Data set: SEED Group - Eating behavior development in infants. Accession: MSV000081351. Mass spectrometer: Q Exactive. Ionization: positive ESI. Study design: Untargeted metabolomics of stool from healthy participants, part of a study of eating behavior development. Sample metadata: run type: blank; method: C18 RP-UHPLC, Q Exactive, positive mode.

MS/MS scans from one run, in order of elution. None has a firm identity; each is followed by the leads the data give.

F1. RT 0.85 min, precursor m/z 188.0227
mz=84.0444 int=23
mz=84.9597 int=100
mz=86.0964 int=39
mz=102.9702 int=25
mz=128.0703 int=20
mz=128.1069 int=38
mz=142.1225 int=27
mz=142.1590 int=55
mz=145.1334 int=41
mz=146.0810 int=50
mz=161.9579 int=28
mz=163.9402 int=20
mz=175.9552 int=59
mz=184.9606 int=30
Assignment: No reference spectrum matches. No formula scored well. By mass alone: 84.0444 C4H6NO+. Possible markers: 84.0444 (glutamate or glutamine fragment).

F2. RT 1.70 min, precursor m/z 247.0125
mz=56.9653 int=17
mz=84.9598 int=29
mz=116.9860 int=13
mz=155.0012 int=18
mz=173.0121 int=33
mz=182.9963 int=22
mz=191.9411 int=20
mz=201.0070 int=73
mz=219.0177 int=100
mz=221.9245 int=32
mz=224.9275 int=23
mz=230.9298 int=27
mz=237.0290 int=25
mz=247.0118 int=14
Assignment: Reads as metal adduct ion.

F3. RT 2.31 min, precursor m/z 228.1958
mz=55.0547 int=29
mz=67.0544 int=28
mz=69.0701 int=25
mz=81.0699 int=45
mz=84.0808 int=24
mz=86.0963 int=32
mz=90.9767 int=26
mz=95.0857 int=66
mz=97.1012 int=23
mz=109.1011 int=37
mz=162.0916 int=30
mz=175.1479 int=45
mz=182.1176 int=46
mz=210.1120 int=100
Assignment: Fragments: 175.1479 C13H19+, 109.1011 C8H13+, 95.0857 C7H11+, 81.0699 C6H9+. Ion C13H26NO2+, likely [M+H]+ of C13H25NO2; structure open.

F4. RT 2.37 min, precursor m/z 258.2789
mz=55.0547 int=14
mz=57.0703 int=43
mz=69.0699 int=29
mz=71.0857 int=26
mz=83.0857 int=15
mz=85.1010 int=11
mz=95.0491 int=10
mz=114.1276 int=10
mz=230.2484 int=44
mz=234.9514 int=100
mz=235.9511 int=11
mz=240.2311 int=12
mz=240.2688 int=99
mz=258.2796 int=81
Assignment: Main product ions: 240.2688 C16H34N+, 230.2484 C14H32NO+, 57.0703 C4H9+. Ion formula C16H36NO+; adduct and structure open.
Structure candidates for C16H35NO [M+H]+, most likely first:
  1-aminohexadecan-2-ol, CCCCCCCCCCCCCCC(O)CN: 0.13
  2-aminohexadecan-1-ol, CCCCCCCCCCCCCCC(N)CO: 0.05
  something else: 0.82

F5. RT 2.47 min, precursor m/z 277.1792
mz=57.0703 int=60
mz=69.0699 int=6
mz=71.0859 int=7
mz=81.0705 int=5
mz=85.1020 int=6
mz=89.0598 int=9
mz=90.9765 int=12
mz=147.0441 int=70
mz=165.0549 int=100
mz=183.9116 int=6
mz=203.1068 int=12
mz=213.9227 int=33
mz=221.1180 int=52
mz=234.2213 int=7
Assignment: Fragment formulas: 165.0549 C9H9O3+, 147.0441 C9H7O2+, 57.0703 C4H9+. [M+H]+ of C17H24O3; a weak lead is 3,5-Di-tert-butyl-4-hydroxycinnamic acid, (E)-, CC(C)(C)c1cc(C=CC(=O)O)cc(C(C)(C)C)c1O or something close to it. Class: Cinnamic acids and derivatives.
Structure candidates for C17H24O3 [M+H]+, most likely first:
  3,5-Di-tert-butyl-4-hydroxycinnamic acid, (E)-, CC(C)(C)c1cc(C=CC(=O)O)cc(C(C)(C)C)c1O: 0.40
  6,8-ditert-butyl-2-hydroxy-2,3-dihydrochromen-4-one, CC(C)(C)c1cc2c(c(C(C)(C)C)c1)OC(O)CC2=O: 0.04
  something else: 0.56

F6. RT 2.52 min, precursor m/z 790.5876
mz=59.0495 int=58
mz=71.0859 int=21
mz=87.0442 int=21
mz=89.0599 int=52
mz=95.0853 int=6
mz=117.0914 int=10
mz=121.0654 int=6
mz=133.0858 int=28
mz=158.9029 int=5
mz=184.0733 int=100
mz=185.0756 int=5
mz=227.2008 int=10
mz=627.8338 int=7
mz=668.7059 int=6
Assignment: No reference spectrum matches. No formula scored well. By mass alone: 133.0858 C6H13O3+, 89.0599 C4H9O2+, 59.0495 C3H7O+. Possible markers: 133.0858 (polyethylene glycol unit), 89.0599 (polyethylene glycol unit).

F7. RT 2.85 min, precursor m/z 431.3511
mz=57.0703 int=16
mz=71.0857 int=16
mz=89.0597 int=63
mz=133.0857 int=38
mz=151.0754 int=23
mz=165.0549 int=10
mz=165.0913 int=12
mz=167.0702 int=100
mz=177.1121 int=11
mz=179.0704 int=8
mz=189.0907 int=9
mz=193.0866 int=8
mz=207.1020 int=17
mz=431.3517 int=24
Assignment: Peaks explained: 207.1020 C12H15O3+, 167.0702 C9H11O3+, 151.0754 C9H11O2+, 57.0703 C4H9+. Best ion formula, uncertain: C28H47O3+.
Structure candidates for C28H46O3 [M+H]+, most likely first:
  CC(=CCC1=C(O)C(C)=C(C)C(=O)C1=O)CCCC(C)CCCC(C)CCCC(C)C: 0.14
  CC1=C(C)C2=C(CCC(C)(CCCC(C)CCCC(C)CCCC(C)C)O2)C(=O)C1=O: 0.10
  COC1=C(CC=C(C)CCCC(C)CCCC(C)CCCC(C)C)C(=O)C(C)=CC1=O: 0.06
  something else: 0.70

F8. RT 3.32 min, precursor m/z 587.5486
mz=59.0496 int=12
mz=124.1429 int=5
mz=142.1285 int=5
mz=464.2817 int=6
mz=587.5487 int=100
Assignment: Ion formula C36H72N2NaO2+; adduct and structure open. This ion alone may not settle the call.

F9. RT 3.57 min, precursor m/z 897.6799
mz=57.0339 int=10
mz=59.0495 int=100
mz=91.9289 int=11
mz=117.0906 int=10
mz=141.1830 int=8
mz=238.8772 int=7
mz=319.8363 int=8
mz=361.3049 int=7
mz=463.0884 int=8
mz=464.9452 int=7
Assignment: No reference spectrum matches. No formula scored well. By mass alone: 59.0495 C3H7O+, 57.0339 C3H5O+.

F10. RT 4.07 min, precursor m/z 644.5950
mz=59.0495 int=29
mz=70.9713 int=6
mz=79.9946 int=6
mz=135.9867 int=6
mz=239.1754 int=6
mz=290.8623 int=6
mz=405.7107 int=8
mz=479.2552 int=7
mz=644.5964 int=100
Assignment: Ion formula C40H79NNaO3+; adduct and structure open. This ion alone may not settle the call.

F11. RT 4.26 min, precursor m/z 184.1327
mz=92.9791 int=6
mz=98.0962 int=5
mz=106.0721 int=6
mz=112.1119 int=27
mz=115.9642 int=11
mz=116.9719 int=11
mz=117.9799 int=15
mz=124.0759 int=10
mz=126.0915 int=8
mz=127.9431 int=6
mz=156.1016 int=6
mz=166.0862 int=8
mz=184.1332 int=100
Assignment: Peaks explained: 126.0915 C7H12NO+, 124.0759 C7H10NO+, 112.1119 C7H14N+. Ion C10H18NO2+, likely [M+H]+ of C10H17NO2; structure open.

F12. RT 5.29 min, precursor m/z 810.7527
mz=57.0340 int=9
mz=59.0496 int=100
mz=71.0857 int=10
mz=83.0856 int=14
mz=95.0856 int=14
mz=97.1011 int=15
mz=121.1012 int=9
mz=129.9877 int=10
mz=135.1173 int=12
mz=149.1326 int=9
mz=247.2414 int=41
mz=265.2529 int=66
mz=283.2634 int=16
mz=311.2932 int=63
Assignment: Best ion formula, uncertain: C50H100NO6+.

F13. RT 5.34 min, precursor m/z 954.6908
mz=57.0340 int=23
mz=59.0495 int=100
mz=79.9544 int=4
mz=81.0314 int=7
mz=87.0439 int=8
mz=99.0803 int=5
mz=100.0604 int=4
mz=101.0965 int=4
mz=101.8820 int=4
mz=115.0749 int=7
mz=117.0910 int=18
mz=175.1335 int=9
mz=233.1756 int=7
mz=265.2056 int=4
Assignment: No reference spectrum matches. No formula scored well. By mass alone: 117.0910 C6H13O2+, 59.0495 C3H7O+, 57.0340 C3H5O+.

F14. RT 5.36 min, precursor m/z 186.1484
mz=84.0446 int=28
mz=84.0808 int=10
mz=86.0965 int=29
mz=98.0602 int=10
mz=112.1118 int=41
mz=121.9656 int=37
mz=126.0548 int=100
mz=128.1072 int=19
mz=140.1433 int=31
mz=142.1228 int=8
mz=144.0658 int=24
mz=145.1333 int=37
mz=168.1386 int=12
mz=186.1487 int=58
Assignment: Assigned ions: 140.1433 C9H18N+, 112.1118 C7H14N+, 86.0965 C5H12N+, 84.0446 C4H6NO+. Ion C10H20NO2+, likely [M+H]+ of C10H19NO2; structure open.

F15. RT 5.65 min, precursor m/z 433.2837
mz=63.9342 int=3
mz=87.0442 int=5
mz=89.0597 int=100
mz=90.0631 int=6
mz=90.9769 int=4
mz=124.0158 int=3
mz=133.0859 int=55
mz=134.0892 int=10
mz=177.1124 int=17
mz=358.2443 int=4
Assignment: [M+NH4]+ of C18H38O10; best candidate, uncertain: Nonaethylene glycol, OCCOCCOCCOCCOCCOCCOCCOCCOCCO. What was isolated is the M+1 isotope of that ion.
